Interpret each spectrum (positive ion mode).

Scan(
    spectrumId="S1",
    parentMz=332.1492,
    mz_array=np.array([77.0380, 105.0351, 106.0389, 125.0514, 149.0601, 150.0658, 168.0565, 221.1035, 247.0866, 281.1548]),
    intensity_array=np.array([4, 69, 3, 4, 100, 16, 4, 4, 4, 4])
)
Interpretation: Ion formula probably C18H22NO5+. Another ion of the same compound would help confirm this. Observed at 5.4 min.
Peak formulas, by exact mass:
  149.0601 C9H9O2+

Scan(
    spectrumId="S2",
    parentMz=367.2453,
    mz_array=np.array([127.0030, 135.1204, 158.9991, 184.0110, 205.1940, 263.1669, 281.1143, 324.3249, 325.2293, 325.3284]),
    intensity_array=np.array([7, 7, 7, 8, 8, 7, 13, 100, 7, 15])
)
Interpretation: Ion formula C19H36NaO5+; adduct and structure open. Another ion of the same compound would help confirm this. Much of the strong signal is not assigned to this ion. Observed at 6.9 min.

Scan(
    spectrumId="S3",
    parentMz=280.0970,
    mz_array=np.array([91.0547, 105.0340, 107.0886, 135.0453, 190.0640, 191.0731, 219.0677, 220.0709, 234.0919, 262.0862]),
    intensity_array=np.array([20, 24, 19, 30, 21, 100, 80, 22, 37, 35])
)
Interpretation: Ion C17H14NO3+, likely [M+H]+ of C17H13NO3; structure open. Observed at 7.1 min.
Peak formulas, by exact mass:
  91.0547 C7H7+
  105.0340 C7H5O+
  190.0640 C14H8N+
  191.0731 C14H9N+•
  219.0677 C15H9NO+•
  234.0919 C16H12NO+
  262.0862 C17H12NO2+

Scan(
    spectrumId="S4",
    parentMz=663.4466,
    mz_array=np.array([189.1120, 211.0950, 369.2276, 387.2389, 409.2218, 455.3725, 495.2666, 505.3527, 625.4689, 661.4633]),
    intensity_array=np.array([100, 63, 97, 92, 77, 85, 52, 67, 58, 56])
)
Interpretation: Formula: undetermined. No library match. Observed at 8.2 min.

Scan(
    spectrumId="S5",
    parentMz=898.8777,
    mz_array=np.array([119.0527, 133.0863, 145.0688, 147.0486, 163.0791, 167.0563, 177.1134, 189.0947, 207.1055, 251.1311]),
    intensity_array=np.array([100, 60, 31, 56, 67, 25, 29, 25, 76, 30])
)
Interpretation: Small ions: 133.0863 C6H13O3+. Often a marker: 133.0863 (polyethylene glycol unit); isomers are possible. Formula: undetermined. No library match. Observed at 8.7 min.

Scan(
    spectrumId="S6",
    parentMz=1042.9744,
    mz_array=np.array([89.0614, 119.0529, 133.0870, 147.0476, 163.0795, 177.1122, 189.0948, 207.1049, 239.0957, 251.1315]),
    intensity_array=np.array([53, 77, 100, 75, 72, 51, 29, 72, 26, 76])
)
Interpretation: Small ions: 133.0870 C6H13O3+. Often a marker: 133.0870 (polyethylene glycol unit); isomers are possible. Formula: undetermined. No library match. Observed at 8.7 min.

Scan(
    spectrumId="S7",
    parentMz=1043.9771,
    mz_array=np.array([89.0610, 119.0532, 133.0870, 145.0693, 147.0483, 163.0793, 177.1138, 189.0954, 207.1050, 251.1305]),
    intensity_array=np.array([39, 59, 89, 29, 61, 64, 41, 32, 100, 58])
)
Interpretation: Small ions: 133.0870 C6H13O3+. Often a marker: 133.0870 (polyethylene glycol unit); isomers are possible. Formula: undetermined. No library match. Observed at 8.8 min.

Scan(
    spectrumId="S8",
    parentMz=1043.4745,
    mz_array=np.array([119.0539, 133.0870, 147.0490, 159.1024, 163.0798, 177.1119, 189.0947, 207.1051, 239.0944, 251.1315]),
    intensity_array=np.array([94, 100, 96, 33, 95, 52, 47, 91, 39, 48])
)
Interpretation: Small ions: 159.1024 C8H15O3+, 133.0870 C6H13O3+. Often a marker: 133.0870 (polyethylene glycol unit); isomers are possible. Formula: undetermined. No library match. Observed at 8.8 min.

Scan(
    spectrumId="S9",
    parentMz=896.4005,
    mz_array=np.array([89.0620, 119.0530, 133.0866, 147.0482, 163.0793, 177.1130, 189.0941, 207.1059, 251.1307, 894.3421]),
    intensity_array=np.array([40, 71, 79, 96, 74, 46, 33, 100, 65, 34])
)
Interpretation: Small ions: 133.0866 C6H13O3+. Often a marker: 133.0866 (polyethylene glycol unit); isomers are possible. Formula: undetermined. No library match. Observed at 8.8 min.

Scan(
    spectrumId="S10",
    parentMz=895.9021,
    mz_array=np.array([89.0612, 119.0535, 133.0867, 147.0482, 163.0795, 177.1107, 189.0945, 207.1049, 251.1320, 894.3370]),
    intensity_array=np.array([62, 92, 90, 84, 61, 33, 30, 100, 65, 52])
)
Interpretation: Small ions: 133.0867 C6H13O3+. Often a marker: 133.0867 (polyethylene glycol unit); isomers are possible. Formula: undetermined. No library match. Observed at 8.8 min.

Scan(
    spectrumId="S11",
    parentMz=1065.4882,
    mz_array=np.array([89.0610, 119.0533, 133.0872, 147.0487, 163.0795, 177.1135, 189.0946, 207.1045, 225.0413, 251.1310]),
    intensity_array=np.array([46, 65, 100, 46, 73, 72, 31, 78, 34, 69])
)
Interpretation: Formula: undetermined. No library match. Observed at 8.8 min.

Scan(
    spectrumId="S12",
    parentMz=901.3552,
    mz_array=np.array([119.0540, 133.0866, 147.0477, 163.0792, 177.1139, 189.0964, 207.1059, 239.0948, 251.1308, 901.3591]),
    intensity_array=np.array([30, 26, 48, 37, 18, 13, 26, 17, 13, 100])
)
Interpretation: Small ions: 133.0866 C6H13O3+. Often a marker: 133.0866 (polyethylene glycol unit); isomers are possible. Formula: undetermined. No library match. Observed at 8.8 min.

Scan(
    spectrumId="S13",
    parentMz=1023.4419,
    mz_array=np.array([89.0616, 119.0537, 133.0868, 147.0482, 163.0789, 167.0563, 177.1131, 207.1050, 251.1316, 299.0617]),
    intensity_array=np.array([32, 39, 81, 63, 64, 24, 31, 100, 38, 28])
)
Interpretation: Small ions: 133.0868 C6H13O3+. Often a marker: 133.0868 (polyethylene glycol unit); isomers are possible. Formula: undetermined. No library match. Observed at 8.9 min.

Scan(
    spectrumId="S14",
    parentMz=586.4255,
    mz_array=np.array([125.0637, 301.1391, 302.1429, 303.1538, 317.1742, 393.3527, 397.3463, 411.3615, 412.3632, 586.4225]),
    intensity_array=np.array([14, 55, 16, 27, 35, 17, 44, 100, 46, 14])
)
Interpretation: Formula: undetermined. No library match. Observed at 8.9 min.

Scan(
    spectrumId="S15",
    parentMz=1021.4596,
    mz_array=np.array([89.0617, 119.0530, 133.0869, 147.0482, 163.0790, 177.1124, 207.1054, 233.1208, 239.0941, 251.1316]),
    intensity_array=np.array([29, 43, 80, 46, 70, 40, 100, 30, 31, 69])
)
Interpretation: Small ions: 133.0869 C6H13O3+. Often a marker: 133.0869 (polyethylene glycol unit); isomers are possible. Formula: undetermined. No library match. Observed at 8.9 min.

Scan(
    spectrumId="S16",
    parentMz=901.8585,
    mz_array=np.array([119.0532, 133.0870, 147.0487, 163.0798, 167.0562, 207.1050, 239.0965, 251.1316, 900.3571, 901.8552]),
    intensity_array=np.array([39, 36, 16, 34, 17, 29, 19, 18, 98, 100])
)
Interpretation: Small ions: 133.0870 C6H13O3+. Often a marker: 133.0870 (polyethylene glycol unit); isomers are possible. Formula: undetermined. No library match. Observed at 8.9 min.

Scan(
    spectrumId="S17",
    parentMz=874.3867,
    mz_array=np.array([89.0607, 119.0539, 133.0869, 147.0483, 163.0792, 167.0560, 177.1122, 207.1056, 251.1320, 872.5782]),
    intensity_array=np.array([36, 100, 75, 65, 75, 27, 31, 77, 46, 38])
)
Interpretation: Small ions: 133.0869 C6H13O3+, 89.0607 C4H9O2+. Often a marker: 133.0869 (polyethylene glycol unit), 89.0607 (polyethylene glycol unit); isomers are possible. Formula: undetermined. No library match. Observed at 9.1 min.

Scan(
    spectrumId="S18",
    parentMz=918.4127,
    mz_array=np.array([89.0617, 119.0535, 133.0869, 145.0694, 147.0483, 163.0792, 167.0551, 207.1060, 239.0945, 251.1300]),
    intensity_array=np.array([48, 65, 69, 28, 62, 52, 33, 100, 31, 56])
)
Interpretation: Small ions: 133.0869 C6H13O3+. Often a marker: 133.0869 (polyethylene glycol unit); isomers are possible. Formula: undetermined. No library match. Observed at 9.1 min.

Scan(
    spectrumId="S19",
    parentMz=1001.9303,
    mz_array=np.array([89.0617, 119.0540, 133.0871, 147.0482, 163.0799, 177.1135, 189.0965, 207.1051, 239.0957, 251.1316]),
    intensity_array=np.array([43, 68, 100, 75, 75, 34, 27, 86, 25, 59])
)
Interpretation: Formula: undetermined. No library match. Observed at 9.1 min.

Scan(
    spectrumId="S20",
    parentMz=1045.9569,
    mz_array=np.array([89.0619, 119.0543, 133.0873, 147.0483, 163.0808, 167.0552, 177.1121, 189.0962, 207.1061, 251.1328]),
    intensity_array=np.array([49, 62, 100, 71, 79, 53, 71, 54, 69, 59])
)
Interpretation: Formula: undetermined. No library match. Observed at 9.2 min.

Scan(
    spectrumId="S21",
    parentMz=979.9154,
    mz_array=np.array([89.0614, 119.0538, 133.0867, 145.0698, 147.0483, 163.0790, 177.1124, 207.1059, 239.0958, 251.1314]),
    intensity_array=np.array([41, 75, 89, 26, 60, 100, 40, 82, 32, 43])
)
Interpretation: Small ions: 133.0867 C6H13O3+. Often a marker: 133.0867 (polyethylene glycol unit); isomers are possible. Formula: undetermined. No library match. Observed at 9.3 min.

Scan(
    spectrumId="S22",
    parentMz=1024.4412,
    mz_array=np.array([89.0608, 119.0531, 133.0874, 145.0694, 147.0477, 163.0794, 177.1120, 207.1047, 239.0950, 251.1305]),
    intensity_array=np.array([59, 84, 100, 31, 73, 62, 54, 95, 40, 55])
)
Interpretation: Small ions: 89.0608 C4H9O2+. Often a marker: 89.0608 (polyethylene glycol unit); isomers are possible. Formula: undetermined. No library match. Observed at 9.3 min.

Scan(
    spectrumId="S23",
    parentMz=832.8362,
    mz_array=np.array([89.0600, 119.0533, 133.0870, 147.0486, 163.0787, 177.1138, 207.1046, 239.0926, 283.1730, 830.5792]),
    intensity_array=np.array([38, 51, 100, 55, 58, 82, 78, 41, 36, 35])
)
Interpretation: Small ions: 133.0870 C6H13O3+, 89.0600 C4H9O2+. Often a marker: 133.0870 (polyethylene glycol unit), 89.0600 (polyethylene glycol unit); isomers are possible. Formula: undetermined. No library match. Observed at 9.3 min.

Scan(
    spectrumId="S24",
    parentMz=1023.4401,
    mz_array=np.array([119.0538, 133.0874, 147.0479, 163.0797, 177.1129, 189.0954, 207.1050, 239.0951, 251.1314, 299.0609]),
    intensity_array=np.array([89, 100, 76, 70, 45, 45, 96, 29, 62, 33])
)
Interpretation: Formula: undetermined. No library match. Observed at 9.4 min.

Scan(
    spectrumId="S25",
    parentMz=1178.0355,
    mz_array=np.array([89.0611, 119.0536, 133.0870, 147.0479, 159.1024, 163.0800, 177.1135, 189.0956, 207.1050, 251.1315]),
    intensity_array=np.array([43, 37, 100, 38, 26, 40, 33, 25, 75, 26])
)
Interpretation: Small ions: 159.1024 C8H15O3+, 133.0870 C6H13O3+. Often a marker: 133.0870 (polyethylene glycol unit); isomers are possible. Formula: undetermined. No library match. Observed at 9.5 min.

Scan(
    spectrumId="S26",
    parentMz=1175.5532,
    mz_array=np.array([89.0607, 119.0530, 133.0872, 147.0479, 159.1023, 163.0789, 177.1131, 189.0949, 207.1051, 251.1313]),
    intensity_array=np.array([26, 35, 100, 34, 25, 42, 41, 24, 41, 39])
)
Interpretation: Small ions: 159.1023 C8H15O3+, 89.0607 C4H9O2+. Often a marker: 89.0607 (polyethylene glycol unit); isomers are possible. Formula: undetermined. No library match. Observed at 9.5 min.

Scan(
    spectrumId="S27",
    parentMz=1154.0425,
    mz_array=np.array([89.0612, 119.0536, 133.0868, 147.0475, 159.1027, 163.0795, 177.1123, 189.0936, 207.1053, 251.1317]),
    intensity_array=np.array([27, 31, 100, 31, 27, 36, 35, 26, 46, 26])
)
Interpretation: Small ions: 159.1027 C8H15O3+, 133.0868 C6H13O3+. Often a marker: 133.0868 (polyethylene glycol unit); isomers are possible. Formula: undetermined. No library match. Observed at 9.5 min.

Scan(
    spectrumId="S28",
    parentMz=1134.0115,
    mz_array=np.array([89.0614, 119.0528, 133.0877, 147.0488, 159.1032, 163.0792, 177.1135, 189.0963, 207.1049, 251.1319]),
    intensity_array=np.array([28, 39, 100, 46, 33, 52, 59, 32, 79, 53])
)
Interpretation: Formula: undetermined. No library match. Observed at 9.6 min.

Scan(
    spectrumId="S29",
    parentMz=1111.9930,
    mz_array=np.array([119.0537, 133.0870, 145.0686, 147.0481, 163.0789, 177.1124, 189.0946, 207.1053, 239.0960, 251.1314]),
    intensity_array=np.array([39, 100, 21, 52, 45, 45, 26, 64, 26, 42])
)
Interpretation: Small ions: 133.0870 C6H13O3+. Often a marker: 133.0870 (polyethylene glycol unit); isomers are possible. Formula: undetermined. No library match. Observed at 9.7 min.

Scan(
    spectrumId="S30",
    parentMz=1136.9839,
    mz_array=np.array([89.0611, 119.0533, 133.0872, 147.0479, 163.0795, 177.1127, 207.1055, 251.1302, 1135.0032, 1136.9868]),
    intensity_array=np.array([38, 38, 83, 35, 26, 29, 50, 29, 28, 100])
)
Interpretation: Formula: undetermined. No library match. Observed at 9.7 min.

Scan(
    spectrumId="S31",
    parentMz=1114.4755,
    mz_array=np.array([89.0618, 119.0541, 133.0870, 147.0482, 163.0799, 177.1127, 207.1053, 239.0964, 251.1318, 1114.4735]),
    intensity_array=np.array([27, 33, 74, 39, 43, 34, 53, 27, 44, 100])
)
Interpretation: Small ions: 133.0870 C6H13O3+. Often a marker: 133.0870 (polyethylene glycol unit); isomers are possible. Formula: undetermined. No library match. Observed at 9.7 min.

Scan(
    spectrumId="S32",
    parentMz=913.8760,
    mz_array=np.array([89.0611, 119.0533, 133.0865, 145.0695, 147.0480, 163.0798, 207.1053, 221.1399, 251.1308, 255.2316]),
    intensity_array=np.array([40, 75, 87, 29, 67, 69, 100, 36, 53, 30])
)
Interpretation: Small ions: 133.0865 C6H13O3+. Often a marker: 133.0865 (polyethylene glycol unit); isomers are possible. Formula: undetermined. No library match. Observed at 9.7 min.

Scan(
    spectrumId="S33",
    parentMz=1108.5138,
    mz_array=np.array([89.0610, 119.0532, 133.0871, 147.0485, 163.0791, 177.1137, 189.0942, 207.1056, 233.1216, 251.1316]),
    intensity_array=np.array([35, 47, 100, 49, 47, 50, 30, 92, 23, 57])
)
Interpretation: Formula: undetermined. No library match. Observed at 9.8 min.

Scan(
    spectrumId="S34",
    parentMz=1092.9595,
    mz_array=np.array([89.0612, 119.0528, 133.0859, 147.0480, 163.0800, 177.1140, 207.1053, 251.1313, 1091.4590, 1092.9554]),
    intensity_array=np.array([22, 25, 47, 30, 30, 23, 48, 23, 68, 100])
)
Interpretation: Formula: undetermined. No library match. Observed at 9.8 min.

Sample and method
Species: Homo sapiens
Instrument: maXis
This injection: clinical group: transplant recipients, chronic illness; time: clinic visit; side: Right; treatment: immunosuppressant therapy after organ transplant; method: reverse phase C18, ESI positive, maXis Impact HD; material: face skin swab; extract: methanol 100%
Project: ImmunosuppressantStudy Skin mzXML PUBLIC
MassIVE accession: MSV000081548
